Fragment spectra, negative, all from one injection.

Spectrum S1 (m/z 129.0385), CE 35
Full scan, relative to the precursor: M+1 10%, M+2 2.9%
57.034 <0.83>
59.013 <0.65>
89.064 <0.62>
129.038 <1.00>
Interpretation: Ion formula probably C5H6NO3-. What was isolated is the M+1 isotope of that ion. Elutes at 360 s.

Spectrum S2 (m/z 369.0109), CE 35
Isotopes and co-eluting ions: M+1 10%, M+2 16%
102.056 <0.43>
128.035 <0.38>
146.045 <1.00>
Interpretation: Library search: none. No confident formula. Elutes at 364 s.

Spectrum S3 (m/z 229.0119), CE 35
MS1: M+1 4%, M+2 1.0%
78.959 <0.94> [O3P-]
96.969 <1.00> [H2O4P-]
138.980 <0.11> [C2H4O5P- loss of C3H6O3]
Interpretation: [M-H]- of C5H11O8P; best candidate, uncertain: Ribose-5-phosphate, O=CC(O)C(O)C(O)COP(=O)(O)O. Elutes at 364 s.
Structure candidates for C5H11O8P [M-H]-, most likely first: Ribose-5-phosphate, O=CC(O)C(O)C(O)COP(=O)(O)O 0.59; Ribose 5-phosphate, O=P(O)(O)OCC1OC(O)C(O)C1O 0.08; none of these 0.33

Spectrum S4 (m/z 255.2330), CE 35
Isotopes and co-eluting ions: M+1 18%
59.014 <0.13> [C2H3O2-]
71.045 <0.01>
74.024 <0.02>
92.062 <0.01> [C7H8-•]
111.990 <0.01>
151.116 <0.02>
183.070 <0.02>
255.233 <1.00> [C16H31O2- (precursor)]
Interpretation: Ion formula probably C16H31O2-. Elutes at 362 s.
Structure candidates for C16H32O2 [M-H]-, most likely first: tetradecan-2-yl acetate, CCCCCCCCCCCCC(C)OC(C)=O 0.10; Tetradecyl acetate, CCCCCCCCCCCCCCOC(C)=O 0.06; tetradecan-6-yl acetate, CCCCCCCCC(CCCCC)OC(C)=O 0.05; tetradecan-7-yl acetate, CCCCCCCC(CCCCCC)OC(C)=O 0.05; none of these 0.74

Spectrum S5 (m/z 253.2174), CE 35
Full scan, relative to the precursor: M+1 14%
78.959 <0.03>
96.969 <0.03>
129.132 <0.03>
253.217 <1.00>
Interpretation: Ion formula probably C16H29O2-. Elutes at 364 s.

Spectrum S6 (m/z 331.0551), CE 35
102.056 <0.42> [C4H8NO2-]
128.035 <0.39> [C5H6NO3-]
146.045 <1.00> [C5H8NO4-]
Interpretation: Ion formula probably C8H16N2O10P-. This ion alone may not settle the call. The spectrum may be mixed. Elutes at 365 s.

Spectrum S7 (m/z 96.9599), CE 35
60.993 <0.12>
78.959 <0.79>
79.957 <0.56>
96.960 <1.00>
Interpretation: Likely inorganic or metal-containing ion. A better scan would help confirm this. The spectrum may be mixed. Elutes at 366 s.

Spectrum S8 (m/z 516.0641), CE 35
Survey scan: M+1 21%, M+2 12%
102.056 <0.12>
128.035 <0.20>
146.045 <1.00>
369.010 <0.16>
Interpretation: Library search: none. No confident formula. Elutes at 366 s.

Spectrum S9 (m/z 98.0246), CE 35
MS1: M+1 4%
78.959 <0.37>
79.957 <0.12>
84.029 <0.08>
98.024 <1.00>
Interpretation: The ion is C4H4NO2-. May be an in-source fragment. Elutes at 362 s.

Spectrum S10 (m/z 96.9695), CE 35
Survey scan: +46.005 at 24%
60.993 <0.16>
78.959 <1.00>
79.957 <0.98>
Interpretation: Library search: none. No confident formula. Neutral losses: H2O to 78.959, HCl to 60.993. Elutes at 362 s.

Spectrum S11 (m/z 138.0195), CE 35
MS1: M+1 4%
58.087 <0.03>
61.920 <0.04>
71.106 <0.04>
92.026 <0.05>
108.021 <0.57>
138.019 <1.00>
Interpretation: Ion C6H4NO3-, likely [M-H]- of C6H5NO3; structure open. Elutes at 360 s.

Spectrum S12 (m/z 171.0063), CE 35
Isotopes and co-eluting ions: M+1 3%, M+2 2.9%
78.959 <1.00> [O3P- loss of C3H8O3]
96.969 <0.06> [H2O4P- loss of C3H6O2]
Interpretation: [M-H]- of C3H9O6P; best candidate, uncertain: Glycerol 3-phosphate, O=P(O)(O)OCC(O)CO. Elutes at 362 s.
Structure candidates for C3H9O6P [M-H]-, most likely first: Glycerol 3-phosphate, O=P(O)(O)OCC(O)CO 0.53; Glycerol 2-phosphate, O=P(O)(O)OC(CO)CO 0.23; none of these 0.24

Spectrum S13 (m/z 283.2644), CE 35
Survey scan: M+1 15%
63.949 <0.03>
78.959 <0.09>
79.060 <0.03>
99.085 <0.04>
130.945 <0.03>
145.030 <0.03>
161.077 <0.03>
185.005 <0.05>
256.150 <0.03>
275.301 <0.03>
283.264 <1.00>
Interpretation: Ion formula probably C18H35O2-. Elutes at 359 s.

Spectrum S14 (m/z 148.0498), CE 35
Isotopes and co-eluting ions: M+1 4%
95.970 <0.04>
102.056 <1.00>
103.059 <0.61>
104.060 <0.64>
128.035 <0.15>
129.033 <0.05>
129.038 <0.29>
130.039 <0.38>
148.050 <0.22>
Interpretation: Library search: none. No confident formula. Neutral losses: H2O to 130.039, CO2 to 104.060. Elutes at 360 s.

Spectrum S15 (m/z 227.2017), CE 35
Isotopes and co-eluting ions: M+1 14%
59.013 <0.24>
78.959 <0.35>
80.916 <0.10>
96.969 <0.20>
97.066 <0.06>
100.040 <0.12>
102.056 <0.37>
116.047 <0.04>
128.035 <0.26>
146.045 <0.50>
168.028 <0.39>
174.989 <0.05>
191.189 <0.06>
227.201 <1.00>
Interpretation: Ion C14H27O2-, likely [M-H]- of C14H28O2; structure open. Some main peaks are unassigned, so the spectrum may be mixed. Elutes at 359 s.

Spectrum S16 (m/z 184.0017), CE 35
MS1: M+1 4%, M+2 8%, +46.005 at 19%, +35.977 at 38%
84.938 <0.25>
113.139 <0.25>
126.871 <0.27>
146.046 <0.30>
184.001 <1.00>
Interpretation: Ion formula probably C3H7NO6P-. A better scan would help confirm this. Some main peaks are unassigned, so the spectrum may be mixed. Elutes at 364 s.

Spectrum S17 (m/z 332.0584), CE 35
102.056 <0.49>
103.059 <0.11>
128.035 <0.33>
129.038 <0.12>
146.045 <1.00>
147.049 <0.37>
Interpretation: Ion formula probably C10H13N5O6P-. What was isolated is the M+2 isotope of that ion. The spectrum may be mixed. Elutes at 366 s.

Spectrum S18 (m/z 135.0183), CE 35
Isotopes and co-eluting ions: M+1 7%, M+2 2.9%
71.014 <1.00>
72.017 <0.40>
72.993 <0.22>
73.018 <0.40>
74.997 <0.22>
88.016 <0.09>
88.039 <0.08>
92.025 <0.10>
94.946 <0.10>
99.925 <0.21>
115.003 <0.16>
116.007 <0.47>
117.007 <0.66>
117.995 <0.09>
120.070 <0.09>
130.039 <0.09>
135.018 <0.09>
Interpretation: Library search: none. No confident formula. Neutral losses: H2O to 117.007, C2H4O2 to 74.997. Elutes at 362 s.

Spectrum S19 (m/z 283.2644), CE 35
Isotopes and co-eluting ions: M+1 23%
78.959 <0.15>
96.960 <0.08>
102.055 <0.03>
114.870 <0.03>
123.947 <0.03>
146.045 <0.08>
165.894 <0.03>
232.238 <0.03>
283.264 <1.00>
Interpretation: Ion C18H35O2-, likely [M-H]- of C18H36O2; structure open. Elutes at 364 s.

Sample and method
Species: Vibrio cholerae
Instrument: Thermo Fusion Orbitrap
Strain: N16961 background
Material: bacterial cells
Method: hilic neg
Sample: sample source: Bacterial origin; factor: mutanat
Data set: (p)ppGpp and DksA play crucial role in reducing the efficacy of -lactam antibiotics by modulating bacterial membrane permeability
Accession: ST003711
